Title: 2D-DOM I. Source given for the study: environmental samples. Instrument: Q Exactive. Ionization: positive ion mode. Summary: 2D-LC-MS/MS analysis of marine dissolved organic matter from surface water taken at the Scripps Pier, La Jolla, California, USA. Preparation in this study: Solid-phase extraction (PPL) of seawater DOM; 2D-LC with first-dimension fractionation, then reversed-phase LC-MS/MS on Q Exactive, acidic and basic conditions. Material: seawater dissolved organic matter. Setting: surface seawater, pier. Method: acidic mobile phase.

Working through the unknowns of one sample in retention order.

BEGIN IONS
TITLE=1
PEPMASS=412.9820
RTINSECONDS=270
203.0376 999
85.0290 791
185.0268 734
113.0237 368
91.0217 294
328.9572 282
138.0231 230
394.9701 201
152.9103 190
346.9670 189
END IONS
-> Likely metal adduct ion.

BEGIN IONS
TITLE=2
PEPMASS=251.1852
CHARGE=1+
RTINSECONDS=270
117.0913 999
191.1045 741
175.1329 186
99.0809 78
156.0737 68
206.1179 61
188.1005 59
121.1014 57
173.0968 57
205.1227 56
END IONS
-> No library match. No formula scored well. Fragments with one fitting formula: 117.0913 C6H13O2+.

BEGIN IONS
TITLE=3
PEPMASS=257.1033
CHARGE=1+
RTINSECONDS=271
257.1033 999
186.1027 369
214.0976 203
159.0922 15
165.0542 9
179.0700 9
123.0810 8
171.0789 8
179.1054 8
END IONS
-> Likely Lumiflavin, Cc1cc2nc3c(O)nc(=O)nc-3n(C)c2cc1C (C13H12N4O2, [M+H]+). Class: Pteridines and derivatives.
Annotated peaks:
- 257.1033 = C13H13N4O2+ (precursor)
- 214.0976 = C12H12N3O+ (loss of HNCO)
- 186.1027 = C11H12N3+ (loss of C2HNO2)
- 159.0922 = C10H11N2+ (loss of C3H2N2O2)
Possible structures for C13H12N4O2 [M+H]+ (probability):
- Lumiflavin, Cc1cc2nc3c(O)nc(=O)nc-3n(C)c2cc1C, p=0.81
- none of these, p=0.19

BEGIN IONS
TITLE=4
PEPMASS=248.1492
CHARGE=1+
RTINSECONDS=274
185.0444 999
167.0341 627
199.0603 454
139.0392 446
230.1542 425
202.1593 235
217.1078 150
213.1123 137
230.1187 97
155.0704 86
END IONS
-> Best ion formula, uncertain: C11H22NO5+. A better scan would help confirm this. Much of the strong signal is not assigned to this ion.

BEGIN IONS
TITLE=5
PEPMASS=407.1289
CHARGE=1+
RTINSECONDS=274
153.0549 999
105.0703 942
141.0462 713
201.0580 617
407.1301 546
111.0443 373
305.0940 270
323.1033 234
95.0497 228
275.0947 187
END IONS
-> Likely calcium adduct ion: CaC15H29NO7S+.

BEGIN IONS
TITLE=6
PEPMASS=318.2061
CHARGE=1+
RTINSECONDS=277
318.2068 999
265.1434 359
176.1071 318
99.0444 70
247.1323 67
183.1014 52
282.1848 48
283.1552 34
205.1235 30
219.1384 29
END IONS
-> Best ion formula, uncertain: C19H28NO3+.

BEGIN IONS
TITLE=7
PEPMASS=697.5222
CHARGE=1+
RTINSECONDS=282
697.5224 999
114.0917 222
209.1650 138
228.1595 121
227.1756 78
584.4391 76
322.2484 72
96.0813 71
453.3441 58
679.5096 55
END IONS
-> Likely NCCCCCC(=O)NCCCCCC(=O)NCCCCCC(=O)NCCCCCC(=O)NCCCCCC(=O)NCCCCCC(=O)O (C36H68N6O7, [M+H]+).
Annotated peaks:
- 697.5224 = C36H69N6O7+ (precursor)
- 584.4391 = C30H58N5O6+
- 453.3441 = C24H45N4O4+
- 322.2484 = C16H30N6O+•
- 228.1595 = C12H22NO3+
- 227.1756 = C12H23N2O2+
- 209.1650 = C12H21N2O+
- 114.0917 = C6H12NO+
- 96.0813 = C6H10N+
Possible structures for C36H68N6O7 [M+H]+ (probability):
- NCCCCCC(=O)NCCCCCC(=O)NCCCCCC(=O)NCCCCCC(=O)NCCCCCC(=O)NCCCCCC(=O)O, p=0.79
- none of these, p=0.21

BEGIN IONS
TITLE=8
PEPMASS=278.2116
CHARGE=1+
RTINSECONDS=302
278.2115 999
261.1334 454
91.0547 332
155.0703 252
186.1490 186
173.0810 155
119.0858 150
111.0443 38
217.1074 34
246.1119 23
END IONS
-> Best ion formula, uncertain: C17H28NO2+.

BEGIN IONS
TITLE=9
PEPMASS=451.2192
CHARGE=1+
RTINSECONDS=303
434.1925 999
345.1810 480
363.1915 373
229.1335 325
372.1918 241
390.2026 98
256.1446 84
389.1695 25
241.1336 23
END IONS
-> Best ion formula, uncertain: C21H31N4O7+.
Annotated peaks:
- 434.1925 = C21H28N3O7+ (loss of NH3)
- 390.2026 = C20H28N3O5+ (loss of CH3NO2)
- 372.1918 = C20H26N3O4+ (loss of CH5NO3)
- 363.1915 = C19H27N2O5+ (loss of C2H4N2O2)
- 345.1810 = C19H25N2O4+
- 256.1446 = C15H18N3O+
- 229.1335 = C14H17N2O+

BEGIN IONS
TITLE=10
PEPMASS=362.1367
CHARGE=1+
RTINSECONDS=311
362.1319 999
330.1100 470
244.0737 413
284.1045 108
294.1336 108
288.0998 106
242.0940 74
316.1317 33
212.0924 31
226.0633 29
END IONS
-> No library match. Candidate ion formulas, none certain: C16H25ClNO6+ 0.14.

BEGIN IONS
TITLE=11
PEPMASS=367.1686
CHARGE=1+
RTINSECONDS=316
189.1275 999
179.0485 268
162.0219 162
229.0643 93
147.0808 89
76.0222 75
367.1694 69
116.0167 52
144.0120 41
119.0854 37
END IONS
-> C18H27N2O4S+; most likely C18H26N2O4S as [M+H]+. No structure assigned.
Annotated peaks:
- 367.1694 = C18H27N2O4S+ (precursor)
- 229.0643 = C9H13N2O3S+
- 189.1275 = C13H17O+
- 179.0485 = C5H11N2O3S+
- 162.0219 = C5H8NO3S+
- 147.0808 = C10H11O+
- 144.0120 = C5H6NO2S+
- 116.0167 = C4H6NOS+
- 76.0222 = C2H6NS+

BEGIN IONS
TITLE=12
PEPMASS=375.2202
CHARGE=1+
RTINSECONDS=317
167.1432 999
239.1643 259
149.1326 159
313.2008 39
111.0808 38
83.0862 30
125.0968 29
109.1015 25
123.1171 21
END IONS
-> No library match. Candidate ion formulas, none certain: C19H35O5S+ 0.42. Fragments with one fitting formula: 167.1432 C11H19O+, 149.1326 C11H17+.

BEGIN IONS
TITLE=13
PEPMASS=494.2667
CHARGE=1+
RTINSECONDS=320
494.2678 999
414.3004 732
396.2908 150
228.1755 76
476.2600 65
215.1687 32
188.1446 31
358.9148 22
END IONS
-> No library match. No formula scored well. Precursor loses HPO3 to 414.3004, H3PO4 to 396.2908.

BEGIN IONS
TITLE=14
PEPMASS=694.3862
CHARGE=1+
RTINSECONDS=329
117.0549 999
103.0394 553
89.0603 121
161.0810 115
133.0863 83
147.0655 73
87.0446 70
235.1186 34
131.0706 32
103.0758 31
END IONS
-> Tentatively COC(=O)COCCOCCOCCOCCOCCOCCOCCOCCOCCOCCOCCOCCOCC(=O)O (C29H56O17, [M+NH4]+). Class: Carboxylic acids and derivatives.
Annotated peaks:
- 161.0810 = C7H13O4+
- 147.0655 = C6H11O4+
- 133.0863 = C6H13O3+
- 117.0549 = C5H9O3+
- 103.0394 = C4H7O3+
- 89.0603 = C4H9O2+
- 87.0446 = C4H7O2+
Possible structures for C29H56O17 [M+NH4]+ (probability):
- COC(=O)COCCOCCOCCOCCOCCOCCOCCOCCOCCOCCOCCOCCOCC(=O)O, p=0.62
- none of these, p=0.38

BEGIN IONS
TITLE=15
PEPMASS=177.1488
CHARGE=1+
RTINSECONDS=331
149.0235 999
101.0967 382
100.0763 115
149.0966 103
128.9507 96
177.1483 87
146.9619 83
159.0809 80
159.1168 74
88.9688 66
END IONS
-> C9H21O3+; most likely C9H20O3 as [M+H]+. No structure assigned. Much of the strong signal is not assigned to this ion.

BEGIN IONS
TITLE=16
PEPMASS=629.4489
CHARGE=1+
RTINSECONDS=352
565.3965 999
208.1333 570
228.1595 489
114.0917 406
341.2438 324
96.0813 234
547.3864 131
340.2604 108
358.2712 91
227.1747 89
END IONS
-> C32H61N4O8+; most likely C32H60N4O8 as [M+H]+. No structure assigned.
Annotated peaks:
- 565.3965 = C30H53N4O6+ (loss of C2H8O2)
- 547.3864 = C30H51N4O5+ (loss of C2H10O3)
- 358.2712 = C18H36N3O4+
- 341.2438 = C18H33N2O4+
- 340.2604 = C18H34N3O3+
- 228.1595 = C12H22NO3+
- 208.1333 = C12H18NO2+
- 114.0917 = C6H12NO+
- 96.0813 = C6H10N+

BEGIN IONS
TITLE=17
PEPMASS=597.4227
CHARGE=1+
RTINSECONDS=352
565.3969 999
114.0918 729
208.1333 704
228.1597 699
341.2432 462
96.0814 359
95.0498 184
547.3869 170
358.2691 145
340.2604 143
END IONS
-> Best ion formula, uncertain: C31H57N4O7+.
Annotated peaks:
- 565.3969 = C30H53N4O6+ (loss of CH4O)
- 547.3869 = C30H51N4O5+ (loss of CH6O2)
- 341.2432 = C18H33N2O4+
- 340.2604 = C18H34N3O3+
- 228.1597 = C12H22NO3+
- 208.1333 = C12H18NO2+
- 114.0918 = C6H12NO+
- 96.0814 = C6H10N+
- 95.0498 = C6H7O+

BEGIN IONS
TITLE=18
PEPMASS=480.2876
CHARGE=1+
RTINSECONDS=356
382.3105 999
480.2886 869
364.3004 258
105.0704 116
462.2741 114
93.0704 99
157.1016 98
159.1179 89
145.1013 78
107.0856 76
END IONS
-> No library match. No formula scored well. Precursor loses H3PO4 to 382.3105. Fragments with one fitting formula: 157.1016 C12H13+, 145.1013 C11H13+, 107.0856 C8H11+, 105.0704 C8H9+, 93.0704 C7H9+.

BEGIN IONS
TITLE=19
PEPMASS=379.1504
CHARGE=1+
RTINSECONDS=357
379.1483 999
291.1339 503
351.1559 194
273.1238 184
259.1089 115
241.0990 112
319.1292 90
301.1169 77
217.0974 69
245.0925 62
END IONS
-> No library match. Candidate ion formulas, none certain: C18H23N2O7+ 0.19. Precursor loses CO to 351.1559, C2H4O2 to 319.1292, C6H10O5 to 217.0974.

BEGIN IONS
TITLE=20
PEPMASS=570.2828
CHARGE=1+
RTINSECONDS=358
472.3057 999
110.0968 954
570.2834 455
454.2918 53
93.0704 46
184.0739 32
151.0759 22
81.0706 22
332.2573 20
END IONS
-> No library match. Candidate ion formulas, none certain: C28H45NO9P+ 0.60. The first would be C28H44NO9P as [M+H]+. Under C28H45NO9P+: peaks explained: 472.3057 C28H42NO5+, 110.0968 C7H12N+, 93.0704 C7H9+. Precursor loses H3PO4 to 472.3057.

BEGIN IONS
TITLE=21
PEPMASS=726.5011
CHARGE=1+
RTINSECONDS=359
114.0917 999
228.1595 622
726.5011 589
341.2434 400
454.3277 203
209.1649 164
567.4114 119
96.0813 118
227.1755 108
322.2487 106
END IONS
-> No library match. No formula scored well. Fragments with one fitting formula: 114.0917 C6H12NO+, 96.0813 C6H10N+.

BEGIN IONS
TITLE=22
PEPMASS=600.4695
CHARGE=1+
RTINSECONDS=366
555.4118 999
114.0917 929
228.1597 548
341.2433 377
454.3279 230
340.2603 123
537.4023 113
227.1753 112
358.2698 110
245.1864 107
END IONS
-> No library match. No formula scored well. Precursor loses C2H7N to 555.4118. Fragments with one fitting formula: 114.0917 C6H12NO+.

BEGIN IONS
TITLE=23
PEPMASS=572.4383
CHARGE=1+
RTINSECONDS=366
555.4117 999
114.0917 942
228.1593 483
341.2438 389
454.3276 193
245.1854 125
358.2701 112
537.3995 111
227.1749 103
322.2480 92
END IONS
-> Best ion formula, uncertain: C29H58N5O6+. This ion alone may not settle the call.
Annotated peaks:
- 555.4117 = C29H55N4O6+ (loss of NH3)
- 454.3276 = C24H44N3O5+
- 358.2701 = C18H36N3O4+
- 341.2438 = C18H33N2O4+
- 228.1593 = C12H22NO3+
- 114.0917 = C6H12NO+

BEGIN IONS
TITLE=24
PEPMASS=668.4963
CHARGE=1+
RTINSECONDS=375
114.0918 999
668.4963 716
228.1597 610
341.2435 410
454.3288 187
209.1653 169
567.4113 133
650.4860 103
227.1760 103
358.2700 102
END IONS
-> C35H66N5O7+; most likely C35H65N5O7 as [M+H]+. No structure assigned.
Annotated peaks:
- 668.4963 = C35H66N5O7+ (precursor)
- 650.4860 = C35H64N5O6+ (loss of H2O)
- 567.4113 = C30H55N4O6+
- 454.3288 = C24H44N3O5+
- 358.2700 = C18H36N3O4+
- 341.2435 = C18H33N2O4+
- 228.1597 = C12H22NO3+
- 227.1760 = C12H23N2O2+
- 209.1653 = C12H21N2O+
- 114.0918 = C6H12NO+
Possible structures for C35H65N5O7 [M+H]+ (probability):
- CCCCC(=O)NCCCCCC(=O)NCCCCCC(=O)NCCCCCC(=O)NCCCCCC(=O)NCCCCCC(=O)O (in silico), p=0.07
- CC(C)CC(=O)NCCCCCC(=O)NCCCCCC(=O)NCCCCCC(=O)NCCCCCC(=O)NCCCCCC(=O)O (in silico), p=0.03
- none of these, p=0.90

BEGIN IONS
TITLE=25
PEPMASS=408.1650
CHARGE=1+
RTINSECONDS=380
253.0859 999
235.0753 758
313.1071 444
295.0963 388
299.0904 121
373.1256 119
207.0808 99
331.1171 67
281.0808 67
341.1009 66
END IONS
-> C20H26NO8+; most likely C20H22O8 as [M+NH4]+. No structure assigned. Much of the strong signal is not assigned to this ion.

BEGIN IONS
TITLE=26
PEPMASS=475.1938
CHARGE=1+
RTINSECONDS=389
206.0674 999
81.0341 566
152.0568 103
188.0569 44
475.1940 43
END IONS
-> Best ion formula, uncertain: C23H32NaO9+. This ion alone may not settle the call. Much of the strong signal is not assigned to this ion.

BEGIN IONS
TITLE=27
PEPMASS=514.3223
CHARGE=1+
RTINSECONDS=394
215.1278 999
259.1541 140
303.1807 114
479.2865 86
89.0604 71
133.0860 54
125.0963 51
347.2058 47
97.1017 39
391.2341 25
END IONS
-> C23H48NO11+; most likely C23H44O11 as [M+NH4]+. No structure assigned.
Annotated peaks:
- 479.2865 = C23H43O10+ (loss of H2O + NH3)
- 259.1541 = C13H23O5+
- 215.1278 = C11H19O4+
- 133.0860 = C6H13O3+
- 125.0963 = C8H13O+
- 89.0604 = C4H9O2+
Possible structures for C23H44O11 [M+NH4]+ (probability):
- O=C(O)CCCCCCCC(=O)OCCOCCOCCOCCOCCOCCOCCO (in silico), p=0.15
- O=C(CCCCCCCC(=O)OCCOCCOCCOCCO)OCCOCCOCCO (in silico), p=0.07
- none of these, p=0.78

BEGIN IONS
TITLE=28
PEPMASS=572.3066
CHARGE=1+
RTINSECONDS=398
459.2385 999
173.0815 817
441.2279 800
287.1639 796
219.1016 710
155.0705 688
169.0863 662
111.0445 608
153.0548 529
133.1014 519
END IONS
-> C28H46NO11+; most likely C28H42O11 as [M+NH4]+. No structure assigned.
Annotated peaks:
- 459.2385 = C26H35O7+
- 441.2279 = C26H33O6+
- 287.1639 = C18H23O3+
- 219.1016 = C13H15O3+
- 173.0815 = C8H13O4+
- 169.0863 = C9H13O3+
- 155.0705 = C8H11O3+
- 153.0548 = C8H9O3+
- 133.1014 = C10H13+
- 111.0445 = C6H7O2+

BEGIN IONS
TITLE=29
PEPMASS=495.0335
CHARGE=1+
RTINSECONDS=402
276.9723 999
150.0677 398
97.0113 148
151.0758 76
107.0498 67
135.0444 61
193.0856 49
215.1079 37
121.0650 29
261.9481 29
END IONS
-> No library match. No formula scored well. Fragments with one fitting formula: 151.0758 C9H11O2+, 107.0498 C7H7O+.

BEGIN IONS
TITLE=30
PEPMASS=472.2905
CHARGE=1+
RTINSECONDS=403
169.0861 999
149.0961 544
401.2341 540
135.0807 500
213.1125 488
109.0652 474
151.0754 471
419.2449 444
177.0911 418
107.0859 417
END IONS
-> Best ion formula, uncertain: C24H42NO8+.
Annotated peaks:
- 419.2449 = C24H35O6+ (loss of 2 H2O + NH3)
- 401.2341 = C24H33O5+ (loss of H9NO3)
- 213.1125 = C11H17O4+
- 177.0911 = C11H13O2+
- 169.0861 = C9H13O3+
- 151.0754 = C9H11O2+
- 149.0961 = C10H13O+
- 135.0807 = C9H11O+
- 109.0652 = C7H9O+
- 107.0859 = C8H11+

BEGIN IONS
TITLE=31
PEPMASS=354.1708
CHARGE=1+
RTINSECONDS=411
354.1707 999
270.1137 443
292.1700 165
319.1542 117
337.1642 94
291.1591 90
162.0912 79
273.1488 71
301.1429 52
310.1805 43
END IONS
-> C16H29NNaO4S+; most likely C16H29NO4S as [M+Na]+. No structure assigned. This ion alone may not settle the call.
Annotated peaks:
- 354.1707 = C16H29NNaO4S+ (precursor)
- 270.1137 = C11H21NNaO3S+ (loss of C5H8O)
- 162.0912 = C10H12NO+

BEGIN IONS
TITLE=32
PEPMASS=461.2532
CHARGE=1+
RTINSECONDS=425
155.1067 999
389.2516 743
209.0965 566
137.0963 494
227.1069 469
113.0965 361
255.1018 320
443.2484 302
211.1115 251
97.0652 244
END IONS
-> C26H37O7+; most likely C26H36O7 as [M+H]+. No structure assigned.
Annotated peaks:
- 255.1018 = C16H15O3+
- 227.1069 = C15H15O2+
- 211.1115 = C15H15O+
- 209.0965 = C15H13O+
- 155.1067 = C9H15O2+
- 137.0963 = C9H13O+
- 113.0965 = C7H13O+
- 97.0652 = C6H9O+

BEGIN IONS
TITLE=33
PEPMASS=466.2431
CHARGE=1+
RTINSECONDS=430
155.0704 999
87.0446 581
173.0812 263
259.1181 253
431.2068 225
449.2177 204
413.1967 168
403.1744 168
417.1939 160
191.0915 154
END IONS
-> C24H36NO8+; most likely C24H32O8 as [M+NH4]+. No structure assigned.
Annotated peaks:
- 449.2177 = C24H33O8+ (loss of NH3)
- 431.2068 = C24H31O7+ (loss of H2O + NH3)
- 413.1967 = C24H29O6+ (loss of 2 H2O + NH3)
- 259.1181 = C12H19O6+
- 191.0915 = C8H15O5+
- 173.0812 = C8H13O4+
- 155.0704 = C8H11O3+
- 87.0446 = C4H7O2+

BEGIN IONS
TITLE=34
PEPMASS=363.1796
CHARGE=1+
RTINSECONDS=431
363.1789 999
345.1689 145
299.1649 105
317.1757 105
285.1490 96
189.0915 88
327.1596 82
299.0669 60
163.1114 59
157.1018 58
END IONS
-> C20H27O6+; most likely C20H26O6 as [M+H]+. No structure assigned.
Annotated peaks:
- 363.1789 = C20H27O6+ (precursor)
- 327.1596 = C20H23O4+ (loss of 2 H2O)
- 317.1757 = C19H25O4+ (loss of CH2O2)
- 299.1649 = C19H23O3+ (loss of CH2O2 + H2O)
- 285.1490 = C18H21O3+ (loss of C2H6O3)
- 189.0915 = C12H13O2+
- 163.1114 = C11H15O+
- 157.1018 = C12H13+
